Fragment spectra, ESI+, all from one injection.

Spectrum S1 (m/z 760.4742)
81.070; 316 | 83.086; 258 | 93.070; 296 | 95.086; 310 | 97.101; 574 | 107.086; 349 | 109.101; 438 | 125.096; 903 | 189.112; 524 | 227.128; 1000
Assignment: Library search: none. No confident formula. Fragments with one fitting formula: 109.101 C8H13+, 107.086 C8H11+, 97.101 C7H13+, 95.086 C7H11+, 93.070 C7H9+, 83.086 C6H11+, 81.070 C6H9+. Eluted at 6.0 min.

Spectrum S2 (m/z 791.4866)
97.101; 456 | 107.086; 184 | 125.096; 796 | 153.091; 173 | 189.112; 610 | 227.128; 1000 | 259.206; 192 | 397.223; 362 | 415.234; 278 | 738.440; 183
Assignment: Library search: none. No confident formula. Fragments with one fitting formula: 107.086 C8H11+, 97.101 C7H13+. Eluted at 6.0 min.

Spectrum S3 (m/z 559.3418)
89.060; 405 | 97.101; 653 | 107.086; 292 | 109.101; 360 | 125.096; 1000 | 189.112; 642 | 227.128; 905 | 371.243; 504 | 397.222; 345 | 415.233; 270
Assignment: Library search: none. Candidate ion formulas, none certain: C29H52O8P+ (score 0.11, explains 96%). Fragments with one fitting formula: 109.101 C8H13+, 107.086 C8H11+, 97.101 C7H13+, 89.060 C4H9O2+. Possible markers: 89.060 (polyethylene glycol unit). Eluted at 6.3 min.

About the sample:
Organism listed for the study: Homo sapiens
Instrument: Q Exactive
Preparation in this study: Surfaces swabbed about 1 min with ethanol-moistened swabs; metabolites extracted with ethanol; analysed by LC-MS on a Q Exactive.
Material: surface swab
Extract: ethanol
Setting: house
Dataset: Homechem LCMS data
Keywords: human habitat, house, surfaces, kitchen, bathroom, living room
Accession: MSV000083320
